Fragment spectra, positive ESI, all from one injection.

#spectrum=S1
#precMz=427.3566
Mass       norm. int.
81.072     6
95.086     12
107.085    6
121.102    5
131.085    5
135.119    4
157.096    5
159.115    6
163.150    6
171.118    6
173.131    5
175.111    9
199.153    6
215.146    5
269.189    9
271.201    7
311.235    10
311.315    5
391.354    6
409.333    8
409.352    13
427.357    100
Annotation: Composition C29H47O2+; not identified further. Elutes at 9.5 min.

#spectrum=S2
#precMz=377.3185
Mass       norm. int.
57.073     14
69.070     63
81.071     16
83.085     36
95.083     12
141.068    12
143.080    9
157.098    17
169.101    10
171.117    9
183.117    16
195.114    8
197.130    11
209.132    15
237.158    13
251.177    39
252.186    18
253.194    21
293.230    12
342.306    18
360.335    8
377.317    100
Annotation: Tentative formulas, best first: C21H46O3P+ (74% of fragment height). Top candidate: [M+H]+ of C21H45O3P. Under C21H46O3P+: peaks explained: 253.194 C12H30O3P+, 251.177 C12H28O3P+, 209.132 C9H22O3P+, 197.130 C8H22O3P+, 195.114 C8H20O3P+, 141.068 C4H14O3P+, 83.085 C6H11+, 81.071 C6H9+, 69.070 C5H9+. Elutes at 9.5 min.

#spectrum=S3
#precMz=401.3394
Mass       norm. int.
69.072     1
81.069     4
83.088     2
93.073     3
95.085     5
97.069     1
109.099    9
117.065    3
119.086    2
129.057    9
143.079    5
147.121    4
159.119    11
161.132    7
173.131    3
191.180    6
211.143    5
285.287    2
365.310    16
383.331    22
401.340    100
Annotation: Ion formula probably C27H45O2+. Elutes at 9.5 min.

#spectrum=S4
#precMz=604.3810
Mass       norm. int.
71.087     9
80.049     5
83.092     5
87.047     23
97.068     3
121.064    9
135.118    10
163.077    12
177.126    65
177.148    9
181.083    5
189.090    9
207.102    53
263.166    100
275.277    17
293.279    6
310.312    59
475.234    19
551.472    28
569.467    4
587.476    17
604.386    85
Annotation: Ion formula probably C34H54NO8+. Elutes at 9.5 min.
Annotated peaks: m/z 604.386 precursor; m/z 475.234 C26H35O8+ loss of C8H19N; m/z 310.312 C20H40NO+; m/z 263.166 C16H23O3+; m/z 207.102 C12H15O3+; m/z 177.148 C9H21O3+; m/z 177.126 C12H17O+; m/z 163.077 C10H11O2+; m/z 135.118 C10H15+; m/z 121.064 C8H9O+

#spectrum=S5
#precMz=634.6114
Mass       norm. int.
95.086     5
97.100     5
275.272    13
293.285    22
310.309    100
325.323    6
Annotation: Tentative formulas, best first: C41H80NO3+ (61% of fragment height). Top candidate: [M+H]+ of C41H79NO3. Under C41H80NO3+: main product ions: 310.309 C20H40NO+, 293.285 C20H37O+, 275.272 C20H35+, 95.086 C7H11+. Elutes at 9.5 min.

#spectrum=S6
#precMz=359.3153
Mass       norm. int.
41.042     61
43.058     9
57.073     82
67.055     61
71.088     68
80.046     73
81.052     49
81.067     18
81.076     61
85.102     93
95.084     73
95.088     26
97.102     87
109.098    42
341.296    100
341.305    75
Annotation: Composition C21H43O4+; not identified further. Elutes at 9.5 min.

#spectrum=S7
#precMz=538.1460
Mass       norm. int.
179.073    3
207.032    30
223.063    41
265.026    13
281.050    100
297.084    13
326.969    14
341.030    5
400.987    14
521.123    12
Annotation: Likely siloxane background ion. Elutes at 9.5 min.

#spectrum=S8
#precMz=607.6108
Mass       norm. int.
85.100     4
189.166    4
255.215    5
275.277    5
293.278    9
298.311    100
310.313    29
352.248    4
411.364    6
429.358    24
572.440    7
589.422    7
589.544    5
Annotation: Tentative formulas, best first: C39H79N2O2+ (39% of fragment height). Elutes at 9.5 min.

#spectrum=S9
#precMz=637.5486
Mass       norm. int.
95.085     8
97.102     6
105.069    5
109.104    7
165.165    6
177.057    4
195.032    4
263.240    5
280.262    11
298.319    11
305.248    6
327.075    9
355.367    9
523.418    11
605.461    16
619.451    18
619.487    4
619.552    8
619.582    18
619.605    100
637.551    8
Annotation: Fragments with one fitting formula: 165.165 C12H21+, 97.102 C7H13+. Elutes at 9.5 min.

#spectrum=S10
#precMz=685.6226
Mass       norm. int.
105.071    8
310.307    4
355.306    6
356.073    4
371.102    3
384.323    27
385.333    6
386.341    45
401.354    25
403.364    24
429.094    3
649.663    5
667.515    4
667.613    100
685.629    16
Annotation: Ion formula probably C44H81N2O3+. A better scan would help confirm this. Elutes at 9.5 min.
Annotated peaks: m/z 685.629 precursor; m/z 667.613 C44H79N2O2+ loss of H2O; m/z 401.354 C26H45N2O+; m/z 386.341 C26H44NO+; m/z 105.071 C8H9+
Chance of each structure for C44H80N2O3 [M+H]+: CCCCCCCCCCCCCCCCCC(=O)NCc1cccc(CNC(=O)CCCCCCCCCCC(O)CCCCCC)c1 (13%); CCCCCCCCCCCCCCCCCC(=O)NCc1cccc(CNC(=O)CCCCCCCCCCCCCCCCCO)c1 (in silico) (9%); none of these (78%)

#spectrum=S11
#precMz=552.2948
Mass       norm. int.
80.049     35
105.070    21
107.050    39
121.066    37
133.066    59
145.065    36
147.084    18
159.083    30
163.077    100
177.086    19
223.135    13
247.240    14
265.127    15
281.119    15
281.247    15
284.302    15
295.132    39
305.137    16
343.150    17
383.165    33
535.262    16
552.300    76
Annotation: Ion formula probably C32H42NO7+. Elutes at 9.5 min.
Annotated peaks: m/z 552.300 precursor; m/z 305.137 C17H21O5+; m/z 295.132 C19H19O3+; m/z 281.247 C18H33O2+; m/z 281.119 C18H17O3+; m/z 223.135 C16H17N+•; m/z 163.077 C10H11O2+; m/z 145.065 C10H9O+; m/z 133.066 C9H9O+; m/z 121.066 C8H9O+; m/z 107.050 C7H7O+; m/z 105.070 C8H9+; m/z 80.049 C5H6N+

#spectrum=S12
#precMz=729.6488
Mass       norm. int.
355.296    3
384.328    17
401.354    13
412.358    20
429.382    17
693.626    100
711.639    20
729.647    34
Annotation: Likely formula C46H84N2O4 ([M+H]+, ion C46H85N2O4+). Elutes at 9.5 min.
Annotated peaks: m/z 729.647 precursor; m/z 711.639 C46H83N2O3+ loss of H2O; m/z 693.626 C46H81N2O2+ loss of 2 H2O; m/z 412.358 C28H46NO+; m/z 401.354 C26H45N2O+; m/z 384.328 C26H42NO+

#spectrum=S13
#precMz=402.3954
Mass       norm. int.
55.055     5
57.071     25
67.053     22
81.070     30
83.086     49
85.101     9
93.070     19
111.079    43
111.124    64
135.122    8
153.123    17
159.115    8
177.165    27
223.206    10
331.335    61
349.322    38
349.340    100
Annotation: Fragments with one fitting formula: 93.070 C7H9+, 85.101 C6H13+, 83.086 C6H11+, 81.070 C6H9+, 57.071 C4H9+. Elutes at 9.5 min.

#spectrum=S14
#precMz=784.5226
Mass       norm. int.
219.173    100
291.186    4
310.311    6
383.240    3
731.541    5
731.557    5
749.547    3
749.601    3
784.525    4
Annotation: Tentatively Irganox 3114, CC(C)(C)c1cc(Cn2c(=O)n(Cc3cc(C(C)(C)C)c(O)c(C(C)(C)C)c3)c(=O)n(Cc3cc(C(C)(C)C)c(O)c(C(C)(C)C)c3)c2=O)cc(C(C)(C)C)c1O (C48H69N3O6, [M+H]+). Elutes at 9.5 min.
Annotated peaks: m/z 784.525 precursor; m/z 310.311 C20H40NO+; m/z 291.186 C20H23N2+; m/z 219.173 C13H21N3+•
Chance of each structure for C48H69N3O6 [M+H]+: Irganox 3114, CC(C)(C)c1cc(Cn2c(=O)n(Cc3cc(C(C)(C)C)c(O)c(C(C)(C)C)c3)c(=O)n(Cc3cc(C(C)(C)C)c(O)c(C(C)(C)C)c3)c2=O)cc(C(C)(C)C)c1O (52%); none of these (48%)

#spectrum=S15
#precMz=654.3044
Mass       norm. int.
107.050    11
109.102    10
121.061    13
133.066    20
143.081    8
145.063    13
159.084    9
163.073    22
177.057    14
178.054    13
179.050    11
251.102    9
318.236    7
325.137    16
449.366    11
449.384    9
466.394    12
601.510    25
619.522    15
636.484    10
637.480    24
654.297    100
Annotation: Fragments with one fitting formula: 109.102 C8H13+, 107.050 C7H7O+. Elutes at 9.5 min.

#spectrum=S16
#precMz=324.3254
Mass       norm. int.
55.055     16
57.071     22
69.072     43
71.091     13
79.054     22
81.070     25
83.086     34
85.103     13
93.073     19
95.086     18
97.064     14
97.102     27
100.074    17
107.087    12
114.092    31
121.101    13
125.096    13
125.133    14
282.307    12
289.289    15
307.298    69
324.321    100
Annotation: Precursor loses NH3 to 307.298, H2O + NH3 to 289.289. Fragments with one fitting formula: 125.133 C9H17+, 107.087 C8H11+, 97.102 C7H13+, 95.086 C7H11+, 83.086 C6H11+, 81.070 C6H9+, 79.054 C6H7+, 55.055 C4H7+. Elutes at 9.6 min.

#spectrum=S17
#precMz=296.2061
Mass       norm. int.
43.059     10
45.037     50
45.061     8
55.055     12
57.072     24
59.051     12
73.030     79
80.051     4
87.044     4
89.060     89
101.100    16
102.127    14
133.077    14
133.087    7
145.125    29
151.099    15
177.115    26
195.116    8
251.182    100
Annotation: Composition C13H30NO6+; not identified further. Elutes at 9.6 min.
Annotated peaks: m/z 177.115 C11H15NO+•; m/z 151.099 C9H13NO+•; m/z 133.087 C6H13O3+ loss of C7H17NO3; m/z 89.060 C4H9O2+; m/z 73.030 C3H5O2+; m/z 59.051 C3H7O+; m/z 55.055 C4H7+

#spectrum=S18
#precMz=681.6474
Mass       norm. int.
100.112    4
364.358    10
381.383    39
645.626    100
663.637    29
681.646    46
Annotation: Likely formula C42H84N2O4 ([M+H]+, ion C42H85N2O4+). Elutes at 9.6 min.

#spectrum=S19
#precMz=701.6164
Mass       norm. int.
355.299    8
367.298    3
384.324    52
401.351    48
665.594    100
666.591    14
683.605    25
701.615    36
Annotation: Ion formula probably C44H81N2O4+. Elutes at 9.6 min.

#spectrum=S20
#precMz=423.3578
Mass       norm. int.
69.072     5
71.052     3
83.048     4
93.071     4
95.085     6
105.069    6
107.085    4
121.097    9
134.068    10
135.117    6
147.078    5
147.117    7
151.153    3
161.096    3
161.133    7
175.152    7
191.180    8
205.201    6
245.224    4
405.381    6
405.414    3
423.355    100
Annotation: Fragments with one fitting formula: 161.133 C12H17+, 135.117 C10H15+, 93.071 C7H9+. Tentative formulas, best first: C25H47N2O3+ (72% of fragment height). Elutes at 9.6 min.

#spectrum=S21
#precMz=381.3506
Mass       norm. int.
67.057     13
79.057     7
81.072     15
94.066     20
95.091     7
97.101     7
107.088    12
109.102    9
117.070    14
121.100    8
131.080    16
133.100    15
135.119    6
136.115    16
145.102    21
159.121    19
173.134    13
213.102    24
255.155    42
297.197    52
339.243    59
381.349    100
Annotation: Fragments with one fitting formula: 173.134 C13H17+, 145.102 C11H13+, 117.070 C9H9+, 109.102 C8H13+, 97.101 C7H13+, 94.066 C6H8N+. Elutes at 9.6 min.

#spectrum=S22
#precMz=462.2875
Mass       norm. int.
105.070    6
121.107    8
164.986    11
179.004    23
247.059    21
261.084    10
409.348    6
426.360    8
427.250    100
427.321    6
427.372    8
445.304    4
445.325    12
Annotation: Precursor loses H2O + NH3 to 427.250. Fragments with one fitting formula: 105.070 C8H9+. Elutes at 9.6 min.

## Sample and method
Source given for the study: unidentified soil organisms
Acquired on: TripleTOF 5600
Method: positive mode, TripleTOF 5600
Material: soil
Data set: Nitrogen deposition soil samples
